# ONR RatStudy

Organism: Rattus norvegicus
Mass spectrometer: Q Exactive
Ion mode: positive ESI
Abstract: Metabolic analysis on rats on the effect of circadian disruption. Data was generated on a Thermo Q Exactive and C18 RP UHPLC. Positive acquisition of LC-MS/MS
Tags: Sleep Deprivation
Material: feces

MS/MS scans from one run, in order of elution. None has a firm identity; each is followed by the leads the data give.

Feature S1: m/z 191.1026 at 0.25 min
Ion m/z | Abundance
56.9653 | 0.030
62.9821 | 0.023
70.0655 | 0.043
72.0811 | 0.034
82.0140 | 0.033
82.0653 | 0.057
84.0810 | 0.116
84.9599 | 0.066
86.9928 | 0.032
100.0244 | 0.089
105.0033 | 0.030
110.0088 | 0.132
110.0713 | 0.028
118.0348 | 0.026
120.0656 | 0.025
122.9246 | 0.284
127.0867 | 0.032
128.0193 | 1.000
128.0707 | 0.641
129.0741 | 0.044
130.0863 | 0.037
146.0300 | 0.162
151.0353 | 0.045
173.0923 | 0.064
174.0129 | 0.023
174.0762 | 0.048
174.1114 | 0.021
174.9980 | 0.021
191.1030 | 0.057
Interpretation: Likely formula C7H14N2O4 ([M+H]+, ion C7H15N2O4+). Much of the strong signal is not assigned to this ion.

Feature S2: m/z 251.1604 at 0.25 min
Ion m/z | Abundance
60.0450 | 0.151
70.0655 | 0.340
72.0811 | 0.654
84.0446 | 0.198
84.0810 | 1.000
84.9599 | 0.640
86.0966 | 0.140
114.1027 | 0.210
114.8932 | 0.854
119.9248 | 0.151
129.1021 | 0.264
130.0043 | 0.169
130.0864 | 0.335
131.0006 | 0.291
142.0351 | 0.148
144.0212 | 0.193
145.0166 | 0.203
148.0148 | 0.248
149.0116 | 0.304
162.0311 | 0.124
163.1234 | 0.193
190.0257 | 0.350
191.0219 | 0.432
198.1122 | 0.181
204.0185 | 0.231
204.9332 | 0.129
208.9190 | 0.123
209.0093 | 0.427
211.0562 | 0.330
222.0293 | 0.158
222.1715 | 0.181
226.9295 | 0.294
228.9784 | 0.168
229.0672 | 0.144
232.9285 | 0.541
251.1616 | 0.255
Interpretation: The ion is C10H23N2O5+. This scan alone may not settle the call. Much of the strong signal is not assigned to this ion.

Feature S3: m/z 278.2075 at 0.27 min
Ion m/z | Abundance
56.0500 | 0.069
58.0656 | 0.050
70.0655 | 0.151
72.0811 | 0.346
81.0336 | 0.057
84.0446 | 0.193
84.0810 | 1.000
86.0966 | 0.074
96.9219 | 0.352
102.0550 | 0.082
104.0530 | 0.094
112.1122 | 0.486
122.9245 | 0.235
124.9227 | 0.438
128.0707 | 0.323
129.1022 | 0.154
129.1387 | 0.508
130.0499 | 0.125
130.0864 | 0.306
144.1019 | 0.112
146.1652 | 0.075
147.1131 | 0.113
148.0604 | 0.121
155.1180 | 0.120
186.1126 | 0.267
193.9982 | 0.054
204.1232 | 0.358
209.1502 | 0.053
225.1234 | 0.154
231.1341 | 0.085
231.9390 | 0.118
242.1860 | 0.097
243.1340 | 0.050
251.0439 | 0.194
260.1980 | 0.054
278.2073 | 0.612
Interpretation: Likely formula C12H27N3O4 ([M+H]+, ion C12H28N3O4+).
Candidates for C12H27N3O4 [M+H]+, with the chance of each: NCCCNCCCCNCC(=O)C(O)C(O)CO (in silico) 7%; NCCCNCCCCNC(=O)CC(O)C(O)CO (in silico) 5%; none of these 88%
Peak formulas, by exact mass: 56.0500 = C3H6N+; 58.0656 = C3H8N+; 70.0655 = C4H8N+; 72.0811 = C4H10N+; 81.0336 = C5H5O+; 84.0446 = C4H6NO+; 84.0810 = C5H10N+; 86.0966 = C5H12N+; 102.0550 = C4H8NO2+; 112.1122 = C7H14N+; 128.0707 = C6H10NO2+; 129.1022 = C6H13N2O+; 129.1387 = C7H17N2+; 130.0499 = C5H8NO3+; 130.0864 = C6H12NO2+; 144.1019 = C7H14NO2+; 146.1652 = C7H20N3+; 147.1131 = C6H15N2O2+; 148.0604 = C5H10NO4+; 186.1126 = C9H16NO3+ loss of C3H12N2O; 204.1232 = C9H18NO4+ loss of C3H10N2; 209.1502 = C8H21N2O4+ loss of C4H7N; 242.1860 = C12H24N3O2+ loss of 2 H2O; 260.1980 = C12H26N3O3+ loss of H2O; 278.2073 = precursor

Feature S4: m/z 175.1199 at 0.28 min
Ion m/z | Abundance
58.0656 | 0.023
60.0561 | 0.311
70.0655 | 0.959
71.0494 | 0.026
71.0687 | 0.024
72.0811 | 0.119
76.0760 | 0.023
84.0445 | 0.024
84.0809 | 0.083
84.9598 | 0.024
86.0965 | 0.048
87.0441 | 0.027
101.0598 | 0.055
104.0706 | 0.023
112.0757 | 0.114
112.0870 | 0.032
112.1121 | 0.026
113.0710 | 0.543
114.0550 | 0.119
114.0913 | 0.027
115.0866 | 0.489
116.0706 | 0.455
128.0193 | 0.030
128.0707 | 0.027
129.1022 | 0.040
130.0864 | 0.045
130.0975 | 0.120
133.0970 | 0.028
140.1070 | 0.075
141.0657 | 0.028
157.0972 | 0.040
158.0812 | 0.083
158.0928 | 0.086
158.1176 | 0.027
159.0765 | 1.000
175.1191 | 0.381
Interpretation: The ion is C6H15N4O2+. Likely class: Carboxylic acids and derivatives. May be an in-source fragment.
Peak formulas, by exact mass: 70.0655 = C4H8N+; 72.0811 = C4H10N+; 84.0809 = C5H10N+ loss of CH5N3O2; 86.0965 = C5H12N+ loss of CH3N3O2; 113.0710 = C5H9N2O+ loss of CH6N2O; 114.0550 = C5H8NO2+ loss of CH7N3; 115.0866 = C5H11N2O+ loss of CH4N2O; 116.0706 = C5H10NO2+ loss of CH5N3; 130.0975 = C5H12N3O+ loss of CH3NO; 158.0928 = C6H12N3O2+ loss of NH3; 175.1191 = precursor

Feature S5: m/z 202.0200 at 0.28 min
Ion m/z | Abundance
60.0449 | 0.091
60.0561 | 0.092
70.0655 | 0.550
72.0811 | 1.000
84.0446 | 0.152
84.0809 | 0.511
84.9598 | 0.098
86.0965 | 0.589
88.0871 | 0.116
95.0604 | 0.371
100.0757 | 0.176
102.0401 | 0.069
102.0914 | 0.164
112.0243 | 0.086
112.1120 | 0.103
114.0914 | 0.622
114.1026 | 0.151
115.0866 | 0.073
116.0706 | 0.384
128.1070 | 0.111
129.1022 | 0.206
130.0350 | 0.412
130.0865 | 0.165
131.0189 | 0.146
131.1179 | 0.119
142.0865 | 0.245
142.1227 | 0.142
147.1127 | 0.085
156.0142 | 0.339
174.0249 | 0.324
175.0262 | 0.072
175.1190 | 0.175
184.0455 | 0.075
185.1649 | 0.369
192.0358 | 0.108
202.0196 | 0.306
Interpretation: Neutral losses: CO to 174.0249, CH2O2 to 156.0142. Formula: undetermined. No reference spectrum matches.

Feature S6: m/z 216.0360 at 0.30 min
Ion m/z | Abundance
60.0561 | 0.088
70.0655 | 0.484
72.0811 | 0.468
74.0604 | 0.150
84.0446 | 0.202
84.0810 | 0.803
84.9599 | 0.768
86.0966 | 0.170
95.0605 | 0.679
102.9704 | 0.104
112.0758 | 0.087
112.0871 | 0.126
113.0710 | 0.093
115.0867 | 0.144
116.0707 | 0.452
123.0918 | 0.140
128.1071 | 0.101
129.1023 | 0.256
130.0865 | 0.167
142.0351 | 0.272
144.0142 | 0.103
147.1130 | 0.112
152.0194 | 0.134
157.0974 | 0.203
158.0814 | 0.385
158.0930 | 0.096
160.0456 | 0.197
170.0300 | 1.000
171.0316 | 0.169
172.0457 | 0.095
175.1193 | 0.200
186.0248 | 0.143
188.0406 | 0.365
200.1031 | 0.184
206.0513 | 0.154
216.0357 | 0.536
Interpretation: Neutral losses: CO to 188.0406, CH2O to 186.0248, CH2O2 to 170.0300, C2H2O3 to 142.0351. Formula: undetermined. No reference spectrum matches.

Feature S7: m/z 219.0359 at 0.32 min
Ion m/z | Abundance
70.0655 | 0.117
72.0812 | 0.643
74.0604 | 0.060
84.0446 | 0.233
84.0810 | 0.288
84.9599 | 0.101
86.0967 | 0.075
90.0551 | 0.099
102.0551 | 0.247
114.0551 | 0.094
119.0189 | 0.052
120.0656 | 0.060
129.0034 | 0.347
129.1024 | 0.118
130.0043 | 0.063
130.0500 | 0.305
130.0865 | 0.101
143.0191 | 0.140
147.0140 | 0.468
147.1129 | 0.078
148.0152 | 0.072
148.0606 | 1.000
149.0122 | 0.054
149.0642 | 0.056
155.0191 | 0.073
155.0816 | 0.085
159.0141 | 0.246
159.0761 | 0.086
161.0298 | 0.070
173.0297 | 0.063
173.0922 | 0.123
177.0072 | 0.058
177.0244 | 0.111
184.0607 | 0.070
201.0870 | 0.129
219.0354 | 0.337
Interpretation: Neutral losses: C2H2O to 177.0244, C2H4O2 to 159.0141. Low-mass fragments fit 84.0446 C4H6NO+. Possible markers: 84.0446 (glutamate or glutamine fragment). Formula: undetermined. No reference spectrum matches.

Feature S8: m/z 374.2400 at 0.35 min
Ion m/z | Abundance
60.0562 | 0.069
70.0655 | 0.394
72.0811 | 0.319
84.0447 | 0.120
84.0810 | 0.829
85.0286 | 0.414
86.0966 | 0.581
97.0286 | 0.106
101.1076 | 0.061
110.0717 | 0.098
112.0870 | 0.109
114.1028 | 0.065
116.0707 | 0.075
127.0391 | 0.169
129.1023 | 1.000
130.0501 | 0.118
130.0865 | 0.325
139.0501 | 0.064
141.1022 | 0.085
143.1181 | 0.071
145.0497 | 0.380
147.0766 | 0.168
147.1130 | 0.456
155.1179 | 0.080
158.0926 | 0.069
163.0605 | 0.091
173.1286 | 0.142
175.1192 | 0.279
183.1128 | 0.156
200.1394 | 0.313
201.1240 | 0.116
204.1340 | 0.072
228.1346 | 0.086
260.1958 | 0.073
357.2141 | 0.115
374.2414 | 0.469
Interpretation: Tentatively asparagylleucyllysine, CC(C)CC(NC(=O)C(N)CC(N)=O)C(=O)NC(CCCCN)C(=O)O or a related isomer (C16H31N5O5, [M+H]+). Likely class: Polypeptides.
Candidates for C16H31N5O5 [M+H]+, with the chance of each: asparagylleucyllysine, CC(C)CC(NC(=O)C(N)CC(N)=O)C(=O)NC(CCCCN)C(=O)O 21%; asparagylisoleucyllysine, CCC(C)C(NC(=O)C(N)CC(N)=O)C(=O)NC(CCCCN)C(=O)O 7%; none of these 72%
Peak formulas, by exact mass: 70.0655 = C4H8N+; 72.0811 = C4H10N+; 84.0447 = C4H6NO+; 84.0810 = C5H10N+; 85.0286 = C4H5O2+; 86.0966 = C5H12N+; 97.0286 = C5H5O2+; 101.1076 = C5H13N2+; 110.0717 = C5H8N3+; 112.0870 = C5H10N3+; 114.1028 = C5H12N3+; 116.0707 = C5H10NO2+; 127.0391 = C6H7O3+; 129.1023 = C6H13N2O+; 130.0501 = C5H8NO3+; 130.0865 = C6H12NO2+; 139.0501 = C6H7N2O2+; 141.1022 = C7H13N2O+; 143.1181 = C7H15N2O+; 145.0497 = C6H9O4+; 147.0766 = C5H11N2O3+; 147.1130 = C6H15N2O2+; 155.1179 = C8H15N2O+; 158.0926 = C6H12N3O2+; 163.0605 = C6H11O5+; 173.1286 = C8H17N2O2+; 175.1192 = C6H15N4O2+; 183.1128 = C9H15N2O2+; 200.1394 = C9H18N3O2+; 201.1240 = C9H17N2O3+; 204.1340 = C8H18N3O3+; 228.1346 = C10H18N3O3+; 260.1958 = C12H26N3O3+; 357.2141 = C16H29N4O5+ loss of NH3; 374.2414 = precursor

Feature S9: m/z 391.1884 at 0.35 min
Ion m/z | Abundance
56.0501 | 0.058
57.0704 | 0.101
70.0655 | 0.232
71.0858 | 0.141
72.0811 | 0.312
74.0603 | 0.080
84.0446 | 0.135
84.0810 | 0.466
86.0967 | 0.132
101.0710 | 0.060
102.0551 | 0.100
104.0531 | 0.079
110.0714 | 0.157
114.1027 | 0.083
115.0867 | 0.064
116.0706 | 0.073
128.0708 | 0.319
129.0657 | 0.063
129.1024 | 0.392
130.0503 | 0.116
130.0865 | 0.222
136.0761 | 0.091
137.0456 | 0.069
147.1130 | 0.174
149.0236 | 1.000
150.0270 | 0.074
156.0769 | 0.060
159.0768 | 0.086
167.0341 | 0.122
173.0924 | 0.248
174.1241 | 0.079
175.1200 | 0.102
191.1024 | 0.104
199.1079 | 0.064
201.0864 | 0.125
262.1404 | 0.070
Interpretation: Low-mass fragments fit 147.1130 C6H15N2O2+, 136.0761 C8H10NO+, 130.0503 C5H8NO3+, 129.0657 C5H9N2O2+, 116.0706 C5H10NO2+, 115.0867 C5H11N2O+, 102.0551 C4H8NO2+, 101.0710 C4H9N2O+, 86.0967 C5H12N+, 84.0810 C5H10N+, 84.0446 C4H6NO+, 74.0603 C3H8NO+, 72.0811 C4H10N+, 71.0858 C5H11+, 70.0655 C4H8N+, 57.0704 C4H9+, 56.0501 C3H6N+. Possible markers: 84.0810 (lysine or pipecolate immonium), 70.0655 (proline immonium). Formula: undetermined. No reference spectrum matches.

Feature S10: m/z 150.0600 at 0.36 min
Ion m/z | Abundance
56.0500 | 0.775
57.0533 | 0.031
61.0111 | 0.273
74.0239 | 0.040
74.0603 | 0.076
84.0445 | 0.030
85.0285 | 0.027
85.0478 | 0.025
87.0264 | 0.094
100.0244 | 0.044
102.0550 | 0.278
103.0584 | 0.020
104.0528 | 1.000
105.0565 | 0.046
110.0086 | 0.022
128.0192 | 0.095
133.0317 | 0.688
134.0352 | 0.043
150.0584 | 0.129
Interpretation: Likely formula C5H11NO2S ([M+H]+, ion C5H12NO2S+). Likely class: Carboxylic acids and derivatives.
Candidates for C5H11NO2S [M+H]+, with the chance of each: Methionine, CSCCC(N)C(=O)O 15%; none of these 85%
Peak formulas, by exact mass: 56.0500 = C3H6N+ loss of C2H6O2S; 61.0111 = C2H5S+ loss of C3H7NO2; 74.0239 = C2H4NO2+ loss of C3H8S; 74.0603 = C3H8NO+ loss of C2H4OS; 87.0264 = C4H7S+ loss of CH5NO2; 102.0550 = C4H8NO2+ loss of CH4S; 104.0528 = C4H10NS+ loss of CH2O2; 133.0317 = C5H9O2S+ loss of NH3; 150.0584 = precursor

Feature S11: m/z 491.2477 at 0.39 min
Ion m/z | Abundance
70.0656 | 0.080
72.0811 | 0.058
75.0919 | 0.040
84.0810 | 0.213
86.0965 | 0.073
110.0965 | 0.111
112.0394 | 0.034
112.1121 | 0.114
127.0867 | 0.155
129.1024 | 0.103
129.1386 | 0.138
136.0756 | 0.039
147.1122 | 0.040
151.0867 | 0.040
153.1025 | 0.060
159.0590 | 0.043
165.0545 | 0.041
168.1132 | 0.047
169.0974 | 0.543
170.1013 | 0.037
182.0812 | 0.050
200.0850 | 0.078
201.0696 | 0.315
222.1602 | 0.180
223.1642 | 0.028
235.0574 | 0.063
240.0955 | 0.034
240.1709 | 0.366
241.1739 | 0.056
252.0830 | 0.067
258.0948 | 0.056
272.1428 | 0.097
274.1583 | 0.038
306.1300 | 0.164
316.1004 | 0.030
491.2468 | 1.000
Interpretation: Low-mass fragments fit 147.1122 C6H15N2O2+, 129.1386 C7H17N2+, 112.1121 C7H14N+, 112.0394 C5H6NO2+, 110.0965 C7H12N+, 86.0965 C5H12N+, 84.0810 C5H10N+, 75.0919 C3H11N2+, 72.0811 C4H10N+, 70.0656 C4H8N+. Possible markers: 84.0810 (lysine or pipecolate immonium). Formula: undetermined. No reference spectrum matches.

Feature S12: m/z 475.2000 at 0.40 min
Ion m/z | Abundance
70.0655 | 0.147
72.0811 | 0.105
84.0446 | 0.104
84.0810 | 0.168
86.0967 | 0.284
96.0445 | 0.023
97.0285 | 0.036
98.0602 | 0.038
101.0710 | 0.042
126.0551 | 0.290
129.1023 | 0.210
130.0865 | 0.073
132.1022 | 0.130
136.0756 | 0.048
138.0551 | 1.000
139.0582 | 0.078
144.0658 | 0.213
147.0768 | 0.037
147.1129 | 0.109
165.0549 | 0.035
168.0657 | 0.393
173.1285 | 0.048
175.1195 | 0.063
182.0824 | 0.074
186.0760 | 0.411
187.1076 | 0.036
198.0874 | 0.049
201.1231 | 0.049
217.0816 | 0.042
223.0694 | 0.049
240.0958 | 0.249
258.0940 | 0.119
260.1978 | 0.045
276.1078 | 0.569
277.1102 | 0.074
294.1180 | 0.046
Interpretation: Low-mass fragments fit 147.1129 C6H15N2O2+, 144.0658 C6H10NO3+, 86.0967 C5H12N+, 84.0810 C5H10N+, 84.0446 C4H6NO+, 72.0811 C4H10N+, 70.0655 C4H8N+. Possible markers: 86.0967 (leucine or isoleucine immonium), 84.0810 (lysine or pipecolate immonium). Formula: undetermined. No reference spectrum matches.

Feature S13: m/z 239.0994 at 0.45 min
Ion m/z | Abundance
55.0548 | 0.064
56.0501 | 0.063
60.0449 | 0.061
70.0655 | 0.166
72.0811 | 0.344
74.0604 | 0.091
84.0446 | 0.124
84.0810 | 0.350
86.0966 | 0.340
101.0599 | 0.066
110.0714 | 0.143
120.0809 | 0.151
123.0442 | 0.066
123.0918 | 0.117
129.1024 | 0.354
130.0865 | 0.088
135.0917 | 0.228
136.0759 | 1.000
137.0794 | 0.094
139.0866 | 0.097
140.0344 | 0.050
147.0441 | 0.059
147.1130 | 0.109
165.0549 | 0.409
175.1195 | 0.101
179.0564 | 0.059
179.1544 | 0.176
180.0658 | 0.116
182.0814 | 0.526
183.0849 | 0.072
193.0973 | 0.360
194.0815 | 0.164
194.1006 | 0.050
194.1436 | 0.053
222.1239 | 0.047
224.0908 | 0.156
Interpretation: Low-mass fragments fit 147.1130 C6H15N2O2+, 123.0918 C7H11N2+, 86.0966 C5H12N+, 84.0810 C5H10N+, 84.0446 C4H6NO+, 74.0604 C3H8NO+, 72.0811 C4H10N+, 70.0655 C4H8N+, 60.0449 C2H6NO+, 56.0501 C3H6N+, 55.0548 C4H7+. Possible markers: 86.0966 (leucine or isoleucine immonium), 84.0810 (lysine or pipecolate immonium), 70.0655 (proline immonium). Formula: undetermined. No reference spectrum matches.

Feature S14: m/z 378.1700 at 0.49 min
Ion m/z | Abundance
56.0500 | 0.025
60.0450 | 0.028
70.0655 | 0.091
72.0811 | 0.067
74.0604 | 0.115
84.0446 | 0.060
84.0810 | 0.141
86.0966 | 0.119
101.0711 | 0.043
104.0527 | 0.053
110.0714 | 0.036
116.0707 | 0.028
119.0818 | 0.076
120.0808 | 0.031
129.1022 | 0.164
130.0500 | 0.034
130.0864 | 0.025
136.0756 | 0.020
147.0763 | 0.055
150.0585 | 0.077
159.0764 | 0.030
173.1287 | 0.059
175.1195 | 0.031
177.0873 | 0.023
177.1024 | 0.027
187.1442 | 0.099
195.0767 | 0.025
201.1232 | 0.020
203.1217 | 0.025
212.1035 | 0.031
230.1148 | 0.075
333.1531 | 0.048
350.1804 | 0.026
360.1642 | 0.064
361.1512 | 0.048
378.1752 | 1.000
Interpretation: Low-mass fragments fit 159.0764 C6H11N2O3+, 147.0763 C5H11N2O3+, 130.0500 C5H8NO3+, 120.0808 C8H10N+, 116.0707 C5H10NO2+, 101.0711 C4H9N2O+, 86.0966 C5H12N+, 84.0810 C5H10N+, 84.0446 C4H6NO+, 74.0604 C3H8NO+, 72.0811 C4H10N+, 70.0655 C4H8N+, 60.0450 C2H6NO+, 56.0500 C3H6N+. Possible markers: 120.0808 (phenylalanine immonium), 86.0966 (leucine or isoleucine immonium), 84.0810 (lysine or pipecolate immonium). Formula: undetermined. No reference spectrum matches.

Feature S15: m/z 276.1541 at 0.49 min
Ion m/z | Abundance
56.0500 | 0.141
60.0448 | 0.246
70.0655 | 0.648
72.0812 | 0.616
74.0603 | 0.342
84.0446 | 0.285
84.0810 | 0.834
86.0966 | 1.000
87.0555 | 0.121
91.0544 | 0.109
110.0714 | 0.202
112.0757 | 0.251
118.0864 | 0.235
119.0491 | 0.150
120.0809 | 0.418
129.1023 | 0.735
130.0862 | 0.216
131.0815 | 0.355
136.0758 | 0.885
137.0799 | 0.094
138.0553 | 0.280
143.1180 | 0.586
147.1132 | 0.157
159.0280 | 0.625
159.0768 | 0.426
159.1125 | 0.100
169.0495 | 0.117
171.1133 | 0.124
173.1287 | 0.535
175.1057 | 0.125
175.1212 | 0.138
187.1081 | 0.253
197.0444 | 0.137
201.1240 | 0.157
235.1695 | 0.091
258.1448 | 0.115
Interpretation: Likely formula C11H21N3O5 ([M+H]+, ion C11H22N3O5+). This scan alone may not settle the call.
Candidates for C11H21N3O5 [M+H]+, with the chance of each: Gly-Ile-Ser, CCC(C)C(NC(=O)CN)C(=O)NC(CO)C(=O)O 8%; Gly-Val-Thr, CC(C)C(NC(=O)CN)C(=O)NC(C(=O)O)C(C)O 3%; none of these 89%
Peak formulas, by exact mass: 56.0500 = C3H6N+; 60.0448 = C2H6NO+; 70.0655 = C4H8N+; 72.0812 = C4H10N+; 74.0603 = C3H8NO+; 84.0446 = C4H6NO+; 84.0810 = C5H10N+; 86.0966 = C5H12N+; 87.0555 = C3H7N2O+; 91.0544 = C7H7+; 110.0714 = C5H8N3+; 112.0757 = C6H10NO+; 118.0864 = C5H12NO2+; 119.0491 = C8H7O+; 120.0809 = C8H10N+; 129.1023 = C6H13N2O+; 130.0862 = C6H12NO2+; 131.0815 = C5H11N2O2+; 136.0758 = C8H10NO+; 138.0553 = C7H8NO2+; 143.1180 = C7H15N2O+; 147.1132 = C6H15N2O2+; 159.0768 = C6H11N2O3+; 159.1125 = C7H15N2O2+; 169.0495 = C8H9O4+; 171.1133 = C8H15N2O2+; 173.1287 = C8H17N2O2+; 187.1081 = C8H15N2O3+ loss of C3H7NO2; 201.1240 = C9H17N2O3+ loss of C2H5NO2; 258.1448 = C11H20N3O4+ loss of H2O

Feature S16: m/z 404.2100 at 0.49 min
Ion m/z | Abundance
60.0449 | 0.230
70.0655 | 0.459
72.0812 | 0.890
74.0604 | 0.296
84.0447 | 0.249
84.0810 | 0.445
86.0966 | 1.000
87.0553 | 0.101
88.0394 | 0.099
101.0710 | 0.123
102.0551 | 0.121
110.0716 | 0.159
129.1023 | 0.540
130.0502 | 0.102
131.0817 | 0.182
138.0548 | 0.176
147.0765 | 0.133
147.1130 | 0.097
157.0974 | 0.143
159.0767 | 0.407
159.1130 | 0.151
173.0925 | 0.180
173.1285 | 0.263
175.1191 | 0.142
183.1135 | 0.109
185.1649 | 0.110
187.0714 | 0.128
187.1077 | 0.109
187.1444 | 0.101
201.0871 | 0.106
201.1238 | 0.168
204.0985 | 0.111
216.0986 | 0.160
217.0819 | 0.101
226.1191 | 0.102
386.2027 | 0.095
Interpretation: Low-mass fragments fit 159.0767 C6H11N2O3+, 147.1130 C6H15N2O2+, 147.0765 C5H11N2O3+, 131.0817 C5H11N2O2+, 130.0502 C5H8NO3+, 102.0551 C4H8NO2+, 101.0710 C4H9N2O+, 88.0394 C3H6NO2+, 87.0553 C3H7N2O+, 86.0966 C5H12N+, 84.0810 C5H10N+, 84.0447 C4H6NO+, 74.0604 C3H8NO+, 72.0812 C4H10N+, 70.0655 C4H8N+, 60.0449 C2H6NO+. Possible markers: 86.0966 (leucine or isoleucine immonium), 84.0810 (lysine or pipecolate immonium), 84.0447 (glutamate or glutamine fragment). Formula: undetermined. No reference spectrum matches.
